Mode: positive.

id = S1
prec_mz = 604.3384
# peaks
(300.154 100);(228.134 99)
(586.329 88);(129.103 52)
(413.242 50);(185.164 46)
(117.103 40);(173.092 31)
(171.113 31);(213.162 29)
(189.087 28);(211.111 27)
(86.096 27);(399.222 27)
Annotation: Neutral losses: H2O to 586.329. By mass alone: 129.103 C6H13N2O+. No confident formula. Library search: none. RT 225 s.

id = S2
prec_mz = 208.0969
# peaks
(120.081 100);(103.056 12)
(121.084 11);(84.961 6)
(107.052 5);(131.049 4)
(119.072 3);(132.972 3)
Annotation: Ion C11H14NO3+, likely [M+H]+ of C11H13NO3; structure open. This scan alone may not settle the call. RT 226 s.
Possible structures for C11H13NO3 [M+H]+ (probability): N-acetylphenylalanine, CC(=O)NC(Cc1ccccc1)C(=O)O (0.16) | not listed (0.84)
Peaks: m/z 120.081 C8H10N+ (loss of C3H4O3)

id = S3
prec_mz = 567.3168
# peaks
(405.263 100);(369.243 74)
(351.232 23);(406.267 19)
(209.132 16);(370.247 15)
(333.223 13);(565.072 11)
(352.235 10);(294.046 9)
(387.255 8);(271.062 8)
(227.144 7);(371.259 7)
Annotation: Best ion formula, uncertain: C30H47O10+. RT 291 s.
Peaks: m/z 405.263 C24H37O5+ | m/z 387.255 C24H35O4+ | m/z 371.259 C24H35O3+ | m/z 369.243 C24H33O3+ | m/z 271.062 C15H11O5+ | m/z 227.144 C16H19O+

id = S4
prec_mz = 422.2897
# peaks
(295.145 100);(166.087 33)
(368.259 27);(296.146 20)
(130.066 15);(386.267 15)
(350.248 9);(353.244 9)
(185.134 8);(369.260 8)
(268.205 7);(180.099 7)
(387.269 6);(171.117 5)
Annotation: Neutral losses: 3 H2O to 368.259. By mass alone: 171.117 C13H15+, 166.087 C9H12NO2+, 130.066 C9H8N+. No confident formula. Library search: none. RT 327 s.

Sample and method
Source: Acinonyx jubatus
Mass spectrometer: maXis
Material: feces
Health: healthy
Method: C18 positive ESI maXis
Treatment: diet change to new meat diet
Time: DAY 16
Project: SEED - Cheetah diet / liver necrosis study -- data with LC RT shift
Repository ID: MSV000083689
